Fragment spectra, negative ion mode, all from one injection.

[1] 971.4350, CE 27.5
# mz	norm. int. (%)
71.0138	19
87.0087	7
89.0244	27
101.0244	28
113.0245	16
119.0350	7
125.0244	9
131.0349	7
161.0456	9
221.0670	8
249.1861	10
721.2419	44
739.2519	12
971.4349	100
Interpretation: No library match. No confident formula. By mass alone: 125.0244 C6H5O3-, 113.0245 C5H5O3-, 101.0244 C4H5O3-, 89.0244 C3H5O3-, 87.0087 C3H3O3-, 71.0138 C3H3O2-. Possible markers: 113.0245 (hexuronic acid or hexose fragment), 89.0244 (lactate).

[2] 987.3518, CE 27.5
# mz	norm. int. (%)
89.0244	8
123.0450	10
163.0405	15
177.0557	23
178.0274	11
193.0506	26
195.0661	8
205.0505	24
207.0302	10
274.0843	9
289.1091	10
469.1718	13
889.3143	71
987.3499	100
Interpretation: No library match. No confident formula. By mass alone: 123.0450 C7H7O2-, 89.0244 C3H5O3-.

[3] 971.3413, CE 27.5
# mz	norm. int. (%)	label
71.0138	4
89.0244	4
164.0479	7
190.0272	10	C10H6O4-•
191.0350	12	C10H7O4-
205.0506	37	C11H9O4-
206.0585	6
221.0821	18	C12H13O4-
223.0612	31	C11H11O5-
237.0770	8	C12H13O5-
265.0719	39	C13H13O6-
295.0826	5	C14H15O7-
325.0937	5	C15H17O8-
485.1671	100	C22H29O12-
Interpretation: Best ion formula, uncertain: C44H59O24-.

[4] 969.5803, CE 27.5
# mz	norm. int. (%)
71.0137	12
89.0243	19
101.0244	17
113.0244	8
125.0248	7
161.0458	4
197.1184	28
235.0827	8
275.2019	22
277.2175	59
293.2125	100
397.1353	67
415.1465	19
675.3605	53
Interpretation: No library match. No confident formula. By mass alone: 125.0248 C6H5O3-, 113.0244 C5H5O3-, 101.0244 C4H5O3-, 89.0243 C3H5O3-, 71.0137 C3H3O2-. Possible markers: 89.0243 (lactate).

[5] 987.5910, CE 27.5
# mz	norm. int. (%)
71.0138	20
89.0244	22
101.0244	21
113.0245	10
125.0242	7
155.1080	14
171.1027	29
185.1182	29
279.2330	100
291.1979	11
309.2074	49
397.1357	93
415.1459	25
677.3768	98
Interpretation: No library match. No confident formula. By mass alone: 171.1027 C9H15O3-, 155.1080 C9H15O2-, 113.0245 C5H5O3-, 101.0244 C4H5O3-, 89.0244 C3H5O3-, 71.0138 C3H3O2-. Possible markers: 89.0244 (lactate).

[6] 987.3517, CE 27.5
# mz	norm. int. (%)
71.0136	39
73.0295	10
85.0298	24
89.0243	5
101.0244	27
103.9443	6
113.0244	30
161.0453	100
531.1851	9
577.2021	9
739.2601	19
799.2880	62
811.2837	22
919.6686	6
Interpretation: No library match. No confident formula. By mass alone: 113.0244 C5H5O3-, 101.0244 C4H5O3-, 89.0243 C3H5O3-, 85.0298 C4H5O2-, 73.0295 C3H5O2-, 71.0136 C3H3O2-. Possible markers: 113.0244 (hexuronic acid or hexose fragment).

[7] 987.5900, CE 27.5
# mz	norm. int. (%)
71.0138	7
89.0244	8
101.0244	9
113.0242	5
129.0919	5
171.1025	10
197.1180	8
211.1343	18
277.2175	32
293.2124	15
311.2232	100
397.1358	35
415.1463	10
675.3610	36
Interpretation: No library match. No confident formula. By mass alone: 129.0919 C7H13O2-, 113.0242 C5H5O3-, 101.0244 C4H5O3-, 89.0244 C3H5O3-, 71.0138 C3H3O2-.

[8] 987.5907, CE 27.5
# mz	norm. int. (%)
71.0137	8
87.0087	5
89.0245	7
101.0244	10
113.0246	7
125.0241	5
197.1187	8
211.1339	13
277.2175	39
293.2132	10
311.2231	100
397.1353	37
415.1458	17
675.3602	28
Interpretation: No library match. No confident formula. By mass alone: 113.0246 C5H5O3-, 101.0244 C4H5O3-, 89.0245 C3H5O3-, 87.0087 C3H3O3-, 71.0137 C3H3O2-.

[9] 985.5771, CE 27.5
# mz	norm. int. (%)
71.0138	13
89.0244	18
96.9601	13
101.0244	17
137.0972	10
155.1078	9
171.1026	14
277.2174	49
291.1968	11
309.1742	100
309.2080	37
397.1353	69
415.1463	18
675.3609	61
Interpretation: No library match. No confident formula. By mass alone: 171.1026 C9H15O3-, 155.1078 C9H15O2-, 137.0972 C9H13O-, 101.0244 C4H5O3-, 89.0244 C3H5O3-, 71.0138 C3H3O2-. Possible markers: 89.0244 (lactate).

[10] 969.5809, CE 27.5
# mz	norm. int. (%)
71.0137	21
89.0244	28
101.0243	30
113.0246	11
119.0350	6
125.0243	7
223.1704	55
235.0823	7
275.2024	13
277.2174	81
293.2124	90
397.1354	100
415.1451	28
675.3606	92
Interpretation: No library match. No confident formula. By mass alone: 125.0243 C6H5O3-, 113.0246 C5H5O3-, 101.0243 C4H5O3-, 89.0244 C3H5O3-, 71.0137 C3H3O2-. Possible markers: 89.0244 (lactate).

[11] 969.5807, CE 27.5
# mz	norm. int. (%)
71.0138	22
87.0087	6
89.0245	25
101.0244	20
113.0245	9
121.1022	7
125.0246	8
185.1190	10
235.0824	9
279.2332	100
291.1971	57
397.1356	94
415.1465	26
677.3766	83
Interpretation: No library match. No confident formula. By mass alone: 125.0246 C6H5O3-, 121.1022 C9H13-, 113.0245 C5H5O3-, 101.0244 C4H5O3-, 89.0245 C3H5O3-, 87.0087 C3H3O3-, 71.0138 C3H3O2-. Possible markers: 89.0245 (lactate).

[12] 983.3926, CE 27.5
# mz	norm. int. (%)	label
106.0425	4
109.0659	3
123.0816	13	C8H11O-
135.0816	21	C9H11O-
149.0968	3
171.1027	15	C9H15O3-
185.1184	14	C10H17O3-
197.1181	3
245.1908	11	C17H25O-
249.1503	9	C15H21O3-
268.0380	25	C15H8O5-•
283.0614	100	C16H11O5-
289.1813	85	C18H25O3-
307.1919	42	C18H27O4-
Interpretation: Best ion formula, uncertain: C50H63O20-.

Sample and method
Study organism: Coptis chinensis
Mass spectrometer: Q Exactive
Data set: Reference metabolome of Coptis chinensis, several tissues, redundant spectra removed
